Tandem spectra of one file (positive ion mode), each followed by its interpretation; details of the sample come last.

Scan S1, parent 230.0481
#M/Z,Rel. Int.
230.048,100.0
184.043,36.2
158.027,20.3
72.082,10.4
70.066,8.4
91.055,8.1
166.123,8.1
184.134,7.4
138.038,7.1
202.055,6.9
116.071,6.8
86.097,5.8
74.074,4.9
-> Ion formula probably C9H12NO4S+. The call may need more than this one scan. (p = 0.83). Observed at 78 s.
Fragment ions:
  m/z 230.048 C9H12NO4S+ (precursor)
  m/z 184.043 C8H10NO2S+ loss of CH2O2
  m/z 158.027 C6H8NO2S+ loss of C3H4O2
  m/z 138.038 C7H8NS+ loss of C2H4O4
  m/z 116.071 C5H10NO2+ loss of C4H2O2S
  m/z 91.055 C7H7+ loss of C2H5NO4S
  m/z 70.066 C4H8N+ loss of C5H4O4S

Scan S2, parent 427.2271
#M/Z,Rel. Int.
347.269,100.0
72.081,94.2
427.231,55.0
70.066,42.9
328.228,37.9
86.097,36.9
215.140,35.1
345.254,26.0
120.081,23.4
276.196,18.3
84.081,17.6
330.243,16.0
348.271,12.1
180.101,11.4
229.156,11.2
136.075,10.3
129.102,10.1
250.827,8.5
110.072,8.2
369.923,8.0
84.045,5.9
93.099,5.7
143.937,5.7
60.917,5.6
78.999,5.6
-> By mass alone: 129.102 C6H13N2O+, 120.081 C8H10N+, 110.072 C5H8N3+, 84.081 C5H10N+, 84.045 C4H6NO+. Commonly read as 120.081 (phenylalanine immonium), 84.081 (lysine or pipecolate immonium), though other structures fit. Observed at 162 s.

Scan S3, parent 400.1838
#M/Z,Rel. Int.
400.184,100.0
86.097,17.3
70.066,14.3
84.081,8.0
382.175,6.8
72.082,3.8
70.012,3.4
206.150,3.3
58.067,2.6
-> Mass differences fit H2O to 382.175. By mass alone: 84.081 C5H10N+. Commonly read as 84.081 (lysine or pipecolate immonium), though other structures fit. Observed at 173 s.

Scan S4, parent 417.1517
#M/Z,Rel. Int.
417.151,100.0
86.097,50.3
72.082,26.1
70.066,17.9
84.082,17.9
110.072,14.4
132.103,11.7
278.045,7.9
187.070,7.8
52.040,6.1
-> By mass alone: 132.103 C6H14NO2+, 110.072 C5H8N3+, 86.097 C5H12N+. Commonly read as 110.072 (histidine immonium), 86.097 (leucine or isoleucine immonium), though other structures fit. Observed at 142 s.

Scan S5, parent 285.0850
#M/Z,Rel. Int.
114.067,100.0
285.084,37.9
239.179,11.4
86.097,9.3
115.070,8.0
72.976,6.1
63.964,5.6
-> The ion is C13H14N2NaO4+. Another ion of the same compound would help confirm this. Observed at 118 s.

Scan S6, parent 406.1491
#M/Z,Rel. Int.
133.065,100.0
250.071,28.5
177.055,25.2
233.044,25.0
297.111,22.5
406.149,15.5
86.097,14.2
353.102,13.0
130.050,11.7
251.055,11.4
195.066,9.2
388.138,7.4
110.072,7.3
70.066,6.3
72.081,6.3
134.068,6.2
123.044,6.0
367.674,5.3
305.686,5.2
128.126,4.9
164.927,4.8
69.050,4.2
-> C20H24NO8+; most likely C20H23NO8 as [M+H]+. No structure assigned. Class: Flavonoids. This scan alone may not settle the call. (p = 0.89). Observed at 140 s.
Structure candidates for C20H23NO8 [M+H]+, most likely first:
  O=C(O)CCCNCc1c(O)cc(O)c2c1OC(c1ccc(O)c(O)c1)C(O)C2 (in silico) 18%
  not listed 82%
Fragment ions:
  m/z 406.149 C20H24NO8+ (precursor)
  m/z 353.102 C20H17O6+ loss of 2 H2O + NH3
  m/z 251.055 C12H11O6+ loss of C8H13NO2
  m/z 250.071 C12H12NO5+ loss of C8H12O3
  m/z 195.066 C10H11O4+
  m/z 177.055 C10H9O3+
  m/z 133.065 C9H9O+
  m/z 130.050 C5H8NO3+
  m/z 123.044 C7H7O2+
  m/z 86.097 C5H12N+
  m/z 72.081 C4H10N+
  m/z 70.066 C4H8N+

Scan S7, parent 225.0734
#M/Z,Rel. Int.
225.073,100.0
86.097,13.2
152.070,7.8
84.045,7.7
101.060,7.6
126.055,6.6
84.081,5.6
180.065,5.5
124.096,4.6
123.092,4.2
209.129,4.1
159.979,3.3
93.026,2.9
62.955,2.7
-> By mass alone: 152.070 C8H10NO2+, 101.060 C5H9O2+, 84.045 C4H6NO+. Commonly read as 84.045 (glutamate or glutamine fragment), though other structures fit. Observed at 39 s.

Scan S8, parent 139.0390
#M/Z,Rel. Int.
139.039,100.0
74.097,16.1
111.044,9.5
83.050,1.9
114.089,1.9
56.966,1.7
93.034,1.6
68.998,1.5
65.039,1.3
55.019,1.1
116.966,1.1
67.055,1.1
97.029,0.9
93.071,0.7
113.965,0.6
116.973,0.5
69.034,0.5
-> The ion is C7H7O3+. Observed at 172 s.

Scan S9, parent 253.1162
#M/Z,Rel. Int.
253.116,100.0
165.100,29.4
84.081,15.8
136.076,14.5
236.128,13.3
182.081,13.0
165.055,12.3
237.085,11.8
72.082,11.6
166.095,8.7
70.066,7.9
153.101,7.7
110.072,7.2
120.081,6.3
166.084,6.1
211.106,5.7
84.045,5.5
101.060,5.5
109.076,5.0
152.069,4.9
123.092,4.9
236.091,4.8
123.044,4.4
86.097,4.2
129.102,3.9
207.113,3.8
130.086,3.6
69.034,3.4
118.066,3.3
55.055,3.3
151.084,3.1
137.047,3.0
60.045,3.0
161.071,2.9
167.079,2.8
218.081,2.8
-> Ion formula probably C10H18N2NaO4+. (p = 0.71). Observed at 30 s.
Fragment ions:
  m/z 253.116 C10H18N2NaO4+ (precursor)
  m/z 237.085 C9H14N2NaO4+ loss of CH4
  m/z 236.091 C10H15NNaO4+ loss of NH3
  m/z 211.106 C8H16N2NaO3+ loss of C2H2O
  m/z 182.081 C9H12NO3+ loss of CH6NNaO
  m/z 167.079 C6H12N2NaO2+ loss of C4H6O2
  m/z 166.084 C7H13NNaO2+ loss of C3H5NO2
  m/z 165.100 C7H14N2NaO+ loss of C3H4O3
  m/z 165.055 C9H9O3+ loss of CH9N2NaO
  m/z 161.071 C9H9N2O+ loss of CH9NaO3
  m/z 153.101 C6H14N2NaO+ loss of C4H4O3
  m/z 152.069 C6H11NNaO2+ loss of C4H7NO2
  m/z 151.084 C6H12N2NaO+ loss of C4H6O3
  m/z 137.047 C7H7NO2+•
  m/z 136.076 C8H10NO+ loss of C2H8NNaO3
  m/z 130.086 C6H12NO2+ loss of C4H6NNaO2
  m/z 129.102 C6H13N2O+ loss of C4H5NaO3
  m/z 123.092 C7H11N2+ loss of C3H7NaO4
  m/z 123.044 C7H7O2+ loss of C3H11N2NaO2
  m/z 120.081 C8H10N+ loss of C2H8NNaO4
  m/z 118.066 C8H8N+ loss of C2H10NNaO4
  m/z 109.076 C6H9N2+ loss of C4H9NaO4
  m/z 101.060 C5H9O2+ loss of C5H9N2NaO2
  m/z 86.097 C5H12N+ loss of C5H6NNaO4
  m/z 84.081 C5H10N+ loss of C5H8NNaO4
  m/z 84.045 C4H6NO+ loss of C6H12NNaO3
  m/z 72.082 C4H10N+ loss of C6H8NNaO4
  m/z 70.066 C4H8N+ loss of C6H10NNaO4
  m/z 69.034 C4H5O+ loss of C6H13N2NaO3
  m/z 60.045 C2H6NO+ loss of C8H12NNaO3
  m/z 55.055 C4H7+ loss of C6H11N2NaO4

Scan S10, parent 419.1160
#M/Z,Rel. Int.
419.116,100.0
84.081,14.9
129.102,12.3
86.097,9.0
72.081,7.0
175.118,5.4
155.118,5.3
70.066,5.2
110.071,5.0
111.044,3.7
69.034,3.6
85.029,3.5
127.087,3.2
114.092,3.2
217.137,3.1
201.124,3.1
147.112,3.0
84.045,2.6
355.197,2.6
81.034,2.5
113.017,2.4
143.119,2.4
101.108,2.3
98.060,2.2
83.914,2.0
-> By mass alone: 155.118 C8H15N2O+, 129.102 C6H13N2O+, 127.087 C6H11N2O+, 114.092 C6H12NO+, 111.044 C6H7O2+, 110.071 C5H8N3+, 98.060 C5H8NO+, 86.097 C5H12N+, 85.029 C4H5O2+, 84.081 C5H10N+. Commonly read as 110.071 (histidine immonium), 86.097 (leucine or isoleucine immonium), 84.081 (lysine or pipecolate immonium), though other structures fit. Candidate ion formulas, none certain: C14H23N6O5S2+ (score 0.12, explains 68%). Observed at 26 s.

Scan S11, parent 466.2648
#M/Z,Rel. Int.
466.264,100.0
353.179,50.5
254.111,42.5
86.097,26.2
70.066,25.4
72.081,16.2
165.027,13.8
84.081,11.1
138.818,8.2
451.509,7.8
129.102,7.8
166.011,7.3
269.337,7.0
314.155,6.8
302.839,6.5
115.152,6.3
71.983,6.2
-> By mass alone: 129.102 C6H13N2O+, 86.097 C5H12N+, 84.081 C5H10N+. Commonly read as 86.097 (leucine or isoleucine immonium), 84.081 (lysine or pipecolate immonium), though other structures fit. Observed at 163 s.

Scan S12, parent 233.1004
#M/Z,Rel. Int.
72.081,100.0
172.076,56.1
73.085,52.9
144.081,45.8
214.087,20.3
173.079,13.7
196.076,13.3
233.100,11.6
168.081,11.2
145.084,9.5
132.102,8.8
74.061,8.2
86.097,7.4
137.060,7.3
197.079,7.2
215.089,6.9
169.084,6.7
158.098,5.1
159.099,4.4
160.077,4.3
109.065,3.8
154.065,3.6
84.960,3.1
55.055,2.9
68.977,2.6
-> The ion is C13H14NO3+. What was isolated is the M+1 isotope of that ion. Observed at 62 s.

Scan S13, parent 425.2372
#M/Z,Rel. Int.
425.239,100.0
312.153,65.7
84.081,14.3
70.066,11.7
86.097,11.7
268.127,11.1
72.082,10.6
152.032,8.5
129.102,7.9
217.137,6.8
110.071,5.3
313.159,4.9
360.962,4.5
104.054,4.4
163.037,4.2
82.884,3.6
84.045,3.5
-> C18H34N4NaO6+; most likely C18H34N4O6 as [M+Na]+. No structure assigned. Another ion of the same compound would help confirm this. (p = 0.89). Observed at 154 s.
Fragment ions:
  m/z 425.239 C18H34N4NaO6+ (precursor)
  m/z 312.153 C12H23N3NaO5+ loss of C6H11NO
  m/z 268.127 C10H19N3NaO4+ loss of C8H15NO2
  m/z 163.037 C7H8NaO3+
  m/z 152.032 C5H7NNaO3+
  m/z 129.102 C6H13N2O+
  m/z 110.071 C5H8N3+
  m/z 86.097 C5H12N+
  m/z 84.081 C5H10N+
  m/z 84.045 C4H6NO+
  m/z 72.082 C4H10N+
  m/z 70.066 C4H8N+

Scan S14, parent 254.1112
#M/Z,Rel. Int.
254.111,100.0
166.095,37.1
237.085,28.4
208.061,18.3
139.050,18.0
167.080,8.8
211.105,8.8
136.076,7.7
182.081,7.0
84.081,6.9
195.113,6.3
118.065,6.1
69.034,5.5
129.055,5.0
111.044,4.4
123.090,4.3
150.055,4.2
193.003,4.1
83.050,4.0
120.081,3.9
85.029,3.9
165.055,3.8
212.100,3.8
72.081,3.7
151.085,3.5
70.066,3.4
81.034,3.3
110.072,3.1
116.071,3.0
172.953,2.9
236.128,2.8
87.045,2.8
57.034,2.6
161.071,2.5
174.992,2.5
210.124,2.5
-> Ion formula probably C9H17N3NaO4+. (p = 0.69). Observed at 25 s.
Structure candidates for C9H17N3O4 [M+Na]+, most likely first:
  N-acetylhomocitrulline, CC(=O)NC(CCCCNC(N)=O)C(=O)O 20%
  not listed 80%
Fragment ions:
  m/z 254.111 C9H17N3NaO4+ (precursor)
  m/z 237.085 C9H14N2NaO4+ loss of NH3
  m/z 211.105 C8H16N2NaO3+ loss of HNCO
  m/z 182.081 C9H12NO3+ loss of H5N2NaO
  m/z 167.080 C6H12N2NaO2+ loss of C3H5NO2
  m/z 166.095 C6H13N3NaO+ loss of C3H4O3
  m/z 161.071 C9H9N2O+ loss of H8NNaO3
  m/z 151.085 C6H12N2NaO+ loss of C3H5NO3
  m/z 150.055 C8H8NO2+ loss of CH9N2NaO2
  m/z 139.050 C6H7N2O2+ loss of C3H10NNaO2
  m/z 136.076 C8H10NO+ loss of CH7N2NaO3
  m/z 129.055 C6H9O3+ loss of C3H8N3NaO
  m/z 123.090 C5H12N2Na+ loss of C4H5NO4
  m/z 120.081 C8H10N+ loss of CH7N2NaO4
  m/z 118.065 C8H8N+ loss of CH9N2NaO4
  m/z 116.071 C5H10NO2+ loss of C4H7N2NaO2
  m/z 111.044 C6H7O2+ loss of C3H10N3NaO2
  m/z 110.072 C5H8N3+ loss of C4H9NaO4
  m/z 87.045 C4H7O2+ loss of C5H10N3NaO2
  m/z 85.029 C4H5O2+ loss of C5H12N3NaO2
  m/z 84.081 C5H10N+ loss of C4H7N2NaO4
  m/z 83.050 C5H7O+ loss of C4H10N3NaO3
  m/z 81.034 C5H5O+ loss of C4H12N3NaO3
  m/z 72.081 C4H10N+ loss of C5H7N2NaO4
  m/z 70.066 C4H8N+ loss of C5H9N2NaO4
  m/z 69.034 C4H5O+ loss of C5H12N3NaO3
  m/z 57.034 C3H5O+ loss of C6H12N3NaO3

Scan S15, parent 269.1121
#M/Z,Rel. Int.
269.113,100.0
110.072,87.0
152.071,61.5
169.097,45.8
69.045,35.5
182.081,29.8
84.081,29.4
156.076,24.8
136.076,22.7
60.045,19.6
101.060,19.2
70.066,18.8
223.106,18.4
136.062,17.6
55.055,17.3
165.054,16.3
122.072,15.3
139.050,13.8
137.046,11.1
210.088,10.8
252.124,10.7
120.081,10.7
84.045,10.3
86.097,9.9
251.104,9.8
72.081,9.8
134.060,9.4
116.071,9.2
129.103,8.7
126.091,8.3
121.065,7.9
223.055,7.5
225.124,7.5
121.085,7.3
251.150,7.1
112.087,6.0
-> By mass alone: 169.097 C8H13N2O2+, 152.071 C8H10NO2+, 139.050 C6H7N2O2+, 137.046 C5H5N4O+, 136.076 C8H10NO+, 136.062 C5H6N5+, 129.103 C6H13N2O+, 126.091 C7H12NO+, 121.065 C8H9O+, 120.081 C8H10N+, 116.071 C5H10NO2+, 112.087 C5H10N3+, 110.072 C5H8N3+, 101.060 C5H9O2+, 86.097 C5H12N+. Commonly read as 136.076 (tyrosine immonium), 136.062 (protonated adenine), 110.072 (histidine immonium), though other structures fit. Observed at 27 s.

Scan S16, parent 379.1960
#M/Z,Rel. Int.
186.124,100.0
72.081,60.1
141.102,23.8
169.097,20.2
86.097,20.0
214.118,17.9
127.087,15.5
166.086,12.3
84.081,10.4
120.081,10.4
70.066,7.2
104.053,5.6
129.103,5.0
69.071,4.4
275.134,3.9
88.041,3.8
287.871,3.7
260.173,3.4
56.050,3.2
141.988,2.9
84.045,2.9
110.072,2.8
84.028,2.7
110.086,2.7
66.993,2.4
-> [M+H]+ of C18H26N4O5; a weak lead is Asn-Val-Phe, CC(C)C(NC(=O)C(N)CC(N)=O)C(=O)NC(Cc1ccccc1)C(=O)O or something close to it. Class: Polypeptides. (p = 0.67). Observed at 150 s.
Structure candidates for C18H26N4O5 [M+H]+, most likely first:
  Asn-Val-Phe, CC(C)C(NC(=O)C(N)CC(N)=O)C(=O)NC(Cc1ccccc1)C(=O)O 67%
  not listed 33%
Fragment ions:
  m/z 214.118 C9H16N3O3+ loss of C9H11NO2
  m/z 186.124 C8H16N3O2+ loss of C10H11NO3
  m/z 169.097 C8H13N2O2+
  m/z 166.086 C9H12NO2+
  m/z 141.102 C7H13N2O+
  m/z 129.103 C6H13N2O+
  m/z 127.087 C6H11N2O+
  m/z 120.081 C8H10N+
  m/z 86.097 C5H12N+
  m/z 84.081 C5H10N+
  m/z 72.081 C4H10N+
  m/z 70.066 C4H8N+
  m/z 69.071 C5H9+

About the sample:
Species: Rattus norvegicus
Mass spectrometer: Q Exactive
Extract: methanol-water methanol-water (1:1)
Latitude and longitude as deposited: 42.06 N, 87.67 W
Treatment: prebiotic diet (GOS and polydextrose)
Time: time point 2
Material: feces
Strain: Sprague Dawley
Method: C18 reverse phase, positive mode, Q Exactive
Title: ONR Primary - Stool and Plasma
